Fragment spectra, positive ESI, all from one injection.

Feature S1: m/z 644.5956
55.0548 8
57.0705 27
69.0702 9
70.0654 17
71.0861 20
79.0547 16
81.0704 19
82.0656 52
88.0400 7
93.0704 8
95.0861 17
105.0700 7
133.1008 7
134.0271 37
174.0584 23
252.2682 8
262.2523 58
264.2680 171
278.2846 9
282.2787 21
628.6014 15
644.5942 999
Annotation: Tentatively the lipid Cer 40:1;O2 (C40H79NO3, [M+Na]+). Eluted at 5.3 min.
Assigned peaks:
55.0548 C4H7+
57.0705 C4H9+
69.0702 C5H9+
70.0654 C4H8N+
71.0861 C5H11+
79.0547 C6H7+
81.0704 C6H9+
82.0656 C5H8N+
93.0704 C7H9+
95.0861 C7H11+
105.0700 C8H9+
133.1008 C10H13+
252.2682 C17H34N+
278.2846 C19H36N+
282.2787 C18H36NO+
644.5942 precursor

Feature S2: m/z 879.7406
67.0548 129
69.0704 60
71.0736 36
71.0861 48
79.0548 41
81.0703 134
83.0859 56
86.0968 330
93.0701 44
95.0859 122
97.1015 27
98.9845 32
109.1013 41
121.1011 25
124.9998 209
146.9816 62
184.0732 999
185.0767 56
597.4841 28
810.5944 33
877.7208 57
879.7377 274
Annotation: Low-mass fragments fit 95.0859 C7H11+, 86.0968 C5H12N+, 83.0859 C6H11+, 81.0703 C6H9+, 69.0704 C5H9+, 67.0548 C5H7+. Eluted at 5.3 min.

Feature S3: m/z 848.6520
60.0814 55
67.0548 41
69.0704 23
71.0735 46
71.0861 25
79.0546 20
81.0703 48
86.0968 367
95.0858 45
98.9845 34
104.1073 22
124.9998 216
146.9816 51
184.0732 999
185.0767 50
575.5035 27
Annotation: Likely formula C50H90NO7P ([M+H]+, ion C50H91NO7P+). Eluted at 5.3 min.
Assigned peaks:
60.0814 C3H10N+
67.0548 C5H7+
81.0703 C6H9+
86.0968 C5H12N+
95.0858 C7H11+
124.9998 C2H6O4P+
184.0732 C5H15NO4P+

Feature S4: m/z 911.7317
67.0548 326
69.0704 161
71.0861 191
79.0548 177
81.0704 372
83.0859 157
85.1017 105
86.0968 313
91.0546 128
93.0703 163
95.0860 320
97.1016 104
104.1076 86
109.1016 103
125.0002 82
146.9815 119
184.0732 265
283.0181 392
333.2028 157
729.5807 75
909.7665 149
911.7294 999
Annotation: Low-mass fragments fit 109.1016 C8H13+, 104.1076 C5H14NO+, 97.1016 C7H13+, 95.0860 C7H11+, 93.0703 C7H9+, 91.0546 C7H7+, 86.0968 C5H12N+, 85.1017 C6H13+, 83.0859 C6H11+, 81.0704 C6H9+, 79.0548 C6H7+, 71.0861 C5H11+, 69.0704 C5H9+, 67.0548 C5H7+. Eluted at 5.3 min.

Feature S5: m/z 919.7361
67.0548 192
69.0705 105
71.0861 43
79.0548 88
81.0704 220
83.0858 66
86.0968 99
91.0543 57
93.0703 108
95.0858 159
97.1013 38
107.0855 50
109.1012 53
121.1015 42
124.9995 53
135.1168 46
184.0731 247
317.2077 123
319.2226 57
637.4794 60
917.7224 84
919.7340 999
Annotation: Low-mass fragments fit 135.1168 C10H15+, 121.1015 C9H13+, 109.1012 C8H13+, 107.0855 C8H11+, 97.1013 C7H13+, 95.0858 C7H11+, 93.0703 C7H9+, 91.0543 C7H7+, 86.0968 C5H12N+, 83.0858 C6H11+, 81.0704 C6H9+, 79.0548 C6H7+, 71.0861 C5H11+, 69.0705 C5H9+, 67.0548 C5H7+. Eluted at 5.4 min.

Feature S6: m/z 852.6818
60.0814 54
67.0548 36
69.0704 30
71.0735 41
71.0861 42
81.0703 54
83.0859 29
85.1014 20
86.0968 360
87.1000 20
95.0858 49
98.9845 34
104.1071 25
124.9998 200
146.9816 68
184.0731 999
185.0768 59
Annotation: Tentatively the lipid PC O-42:4 (C50H94NO7P, [M+H]+). Eluted at 5.4 min.
Assigned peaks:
60.0814 C3H10N+
71.0861 C5H11+
81.0703 C6H9+
86.0968 C5H12N+
95.0858 C7H11+
124.9998 C2H6O4P+
184.0731 C5H15NO4P+

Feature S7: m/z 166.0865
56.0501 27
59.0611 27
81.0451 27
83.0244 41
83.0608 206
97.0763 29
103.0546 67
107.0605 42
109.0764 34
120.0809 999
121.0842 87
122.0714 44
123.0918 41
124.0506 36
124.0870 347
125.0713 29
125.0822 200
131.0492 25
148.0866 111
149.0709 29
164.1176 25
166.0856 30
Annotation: [M+H]+ of C9H11NO2, probably Phenylalanine, NC(Cc1ccccc1)C(=O)O. Class: Carboxylic acids and derivatives. Eluted at 5.4 min.
Ranked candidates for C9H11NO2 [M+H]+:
Phenylalanine, NC(Cc1ccccc1)C(=O)O 0.88
something else 0.12
Assigned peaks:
103.0546 C8H7+ loss of CH5NO2
120.0809 C8H10N+ phenylalanine immonium
166.0856 precursor

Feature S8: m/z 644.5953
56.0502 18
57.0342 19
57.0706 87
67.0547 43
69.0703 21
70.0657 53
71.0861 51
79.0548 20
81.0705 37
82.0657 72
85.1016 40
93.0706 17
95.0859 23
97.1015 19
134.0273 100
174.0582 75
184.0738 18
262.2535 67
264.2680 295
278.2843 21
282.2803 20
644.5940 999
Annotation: Tentatively the lipid Cer 40:1;O2 (C40H79NO3, [M+Na]+). Eluted at 5.5 min.
Assigned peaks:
56.0502 C3H6N+
57.0342 C3H5O+
57.0706 C4H9+
67.0547 C5H7+
69.0703 C5H9+
70.0657 C4H8N+
71.0861 C5H11+
79.0548 C6H7+
81.0705 C6H9+
82.0657 C5H8N+
85.1016 C6H13+
93.0706 C7H9+
95.0859 C7H11+
97.1015 C7H13+
262.2535 C18H32N+
278.2843 C19H36N+
282.2803 C18H36NO+
644.5940 precursor

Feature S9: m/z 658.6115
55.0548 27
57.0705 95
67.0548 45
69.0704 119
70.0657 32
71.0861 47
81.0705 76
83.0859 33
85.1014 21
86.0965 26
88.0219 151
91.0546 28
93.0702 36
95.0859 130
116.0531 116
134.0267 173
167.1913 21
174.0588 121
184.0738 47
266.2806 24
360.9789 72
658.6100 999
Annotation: Ion formula C41H81NNaO3+; adduct and structure open. This ion alone may not settle the call. Eluted at 5.5 min.

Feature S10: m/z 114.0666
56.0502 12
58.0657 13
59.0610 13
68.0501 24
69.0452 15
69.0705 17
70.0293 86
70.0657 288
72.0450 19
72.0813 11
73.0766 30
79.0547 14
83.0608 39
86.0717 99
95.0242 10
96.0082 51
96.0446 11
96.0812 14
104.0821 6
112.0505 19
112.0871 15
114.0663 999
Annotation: Ion formula C4H8N3O+; adduct and structure open. Eluted at 5.5 min.

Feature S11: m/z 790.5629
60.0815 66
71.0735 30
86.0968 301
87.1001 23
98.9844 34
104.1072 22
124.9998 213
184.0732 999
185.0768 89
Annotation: Tentatively the lipid PC 34:2;O2 (C42H80NO10P, [M+H]+). Eluted at 5.6 min.
Assigned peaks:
60.0815 C3H10N+
86.0968 C5H12N+
124.9998 C2H6O4P+
184.0732 C5H15NO4P+

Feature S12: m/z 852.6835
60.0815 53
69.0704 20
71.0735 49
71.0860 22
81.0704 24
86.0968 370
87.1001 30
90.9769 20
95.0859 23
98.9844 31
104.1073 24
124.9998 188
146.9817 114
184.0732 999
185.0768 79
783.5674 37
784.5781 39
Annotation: Tentatively the lipid PC O-42:4 (C50H94NO7P, [M+H]+). Eluted at 5.7 min.
Assigned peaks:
60.0815 C3H10N+
86.0968 C5H12N+
124.9998 C2H6O4P+
184.0732 C5H15NO4P+

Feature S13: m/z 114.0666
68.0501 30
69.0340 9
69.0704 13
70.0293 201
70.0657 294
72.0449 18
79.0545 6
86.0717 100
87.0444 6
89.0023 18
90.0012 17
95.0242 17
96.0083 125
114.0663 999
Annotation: Likely formula C4H7N3O ([M+H]+, ion C4H8N3O+). Eluted at 5.7 min.

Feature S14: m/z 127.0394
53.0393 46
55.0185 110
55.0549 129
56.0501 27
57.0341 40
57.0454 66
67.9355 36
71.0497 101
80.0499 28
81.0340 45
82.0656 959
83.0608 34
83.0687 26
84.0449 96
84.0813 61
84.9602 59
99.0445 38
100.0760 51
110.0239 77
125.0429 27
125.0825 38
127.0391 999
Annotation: Ion formula probably C6H7O3+. Eluted at 5.8 min.

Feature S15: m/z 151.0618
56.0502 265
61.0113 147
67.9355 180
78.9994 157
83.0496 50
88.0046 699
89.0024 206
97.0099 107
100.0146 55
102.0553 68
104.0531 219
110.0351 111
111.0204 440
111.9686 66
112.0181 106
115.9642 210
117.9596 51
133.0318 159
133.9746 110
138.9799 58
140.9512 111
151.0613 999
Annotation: Ion formula probably C6H7N4O+. This scan alone may not settle the call. Eluted at 5.8 min.

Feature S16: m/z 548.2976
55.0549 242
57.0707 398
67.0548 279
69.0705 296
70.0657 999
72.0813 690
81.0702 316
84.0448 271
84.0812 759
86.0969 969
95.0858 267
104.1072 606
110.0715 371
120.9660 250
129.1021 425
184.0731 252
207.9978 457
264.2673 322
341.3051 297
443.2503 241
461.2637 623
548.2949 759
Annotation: Tentatively the lipid LPS 18:0 (C24H48NO9P, [M+Na]+). Eluted at 5.8 min.
Assigned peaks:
55.0549 C4H7+
57.0707 C4H9+
67.0548 C5H7+
69.0705 C5H9+
70.0657 C4H8N+
72.0813 C4H10N+
81.0702 C6H9+
84.0448 C4H6NO+
84.0812 C5H10N+
86.0969 C5H12N+
95.0858 C7H11+
104.1072 C5H14NO+
207.9978 C3H8NNaO6P+
264.2673 C16H35NNa+
341.3051 C21H41O3+
461.2637 C21H43NaO7P+ loss of C3H5NO2
548.2949 precursor

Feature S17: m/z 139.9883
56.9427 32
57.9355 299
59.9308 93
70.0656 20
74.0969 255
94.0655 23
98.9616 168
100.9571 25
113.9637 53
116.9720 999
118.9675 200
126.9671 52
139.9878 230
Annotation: Reads as inorganic or metal-containing ion. Eluted at 5.9 min.

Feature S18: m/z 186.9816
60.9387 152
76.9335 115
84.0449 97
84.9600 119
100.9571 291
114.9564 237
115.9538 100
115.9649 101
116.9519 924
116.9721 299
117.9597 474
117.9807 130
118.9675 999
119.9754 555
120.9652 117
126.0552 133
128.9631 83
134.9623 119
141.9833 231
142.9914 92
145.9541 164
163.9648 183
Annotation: Reads as inorganic or metal-containing ion. Eluted at 5.9 min.

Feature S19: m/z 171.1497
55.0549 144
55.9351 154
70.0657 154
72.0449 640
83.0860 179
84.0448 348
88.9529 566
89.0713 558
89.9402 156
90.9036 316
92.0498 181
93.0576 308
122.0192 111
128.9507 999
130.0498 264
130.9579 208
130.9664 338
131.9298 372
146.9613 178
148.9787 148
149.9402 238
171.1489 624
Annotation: Ion formula probably C9H19N2O+. This scan alone may not settle the call. Eluted at 5.9 min.

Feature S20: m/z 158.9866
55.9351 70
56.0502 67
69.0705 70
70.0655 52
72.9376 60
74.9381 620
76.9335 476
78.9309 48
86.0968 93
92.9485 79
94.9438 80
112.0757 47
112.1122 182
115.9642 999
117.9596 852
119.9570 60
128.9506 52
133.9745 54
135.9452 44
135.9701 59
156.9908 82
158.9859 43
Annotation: Reads as inorganic or metal-containing ion. Eluted at 5.9 min.

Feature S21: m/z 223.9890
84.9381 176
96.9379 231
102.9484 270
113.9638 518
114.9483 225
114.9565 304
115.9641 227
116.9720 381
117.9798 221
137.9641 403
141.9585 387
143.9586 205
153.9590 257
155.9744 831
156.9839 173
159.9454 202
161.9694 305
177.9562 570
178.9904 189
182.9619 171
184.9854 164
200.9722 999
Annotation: Reads as inorganic or metal-containing ion. Eluted at 5.9 min.

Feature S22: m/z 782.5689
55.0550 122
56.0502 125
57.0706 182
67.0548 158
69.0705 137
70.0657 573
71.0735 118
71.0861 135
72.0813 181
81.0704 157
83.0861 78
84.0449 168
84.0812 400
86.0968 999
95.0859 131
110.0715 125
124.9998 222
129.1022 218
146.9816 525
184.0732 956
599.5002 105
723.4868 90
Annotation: Ion formula probably C42H82NNaO8P+. Class: Glycerophospholipids. Eluted at 5.9 min.
Assigned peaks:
55.0550 C4H7+
56.0502 C3H6N+
57.0706 C4H9+
67.0548 C5H7+
69.0705 C5H9+
70.0657 C4H8N+
71.0861 C5H11+
72.0813 C4H10N+
81.0704 C6H9+
83.0861 C6H11+
84.0449 C4H6NO+
84.0812 C5H10N+
86.0968 C5H12N+
95.0859 C7H11+
146.9816 C2H5NaO4P+
599.5002 C37H68NaO4+ loss of C5H14NO4P

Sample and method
Species: Mus musculus
Acquired on: Q Exactive Plus
Treatment: carnitine
Health: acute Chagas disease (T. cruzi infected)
Material: large intestine tissue
Time: 10 days of treatment
Intestine segment position: A
Study: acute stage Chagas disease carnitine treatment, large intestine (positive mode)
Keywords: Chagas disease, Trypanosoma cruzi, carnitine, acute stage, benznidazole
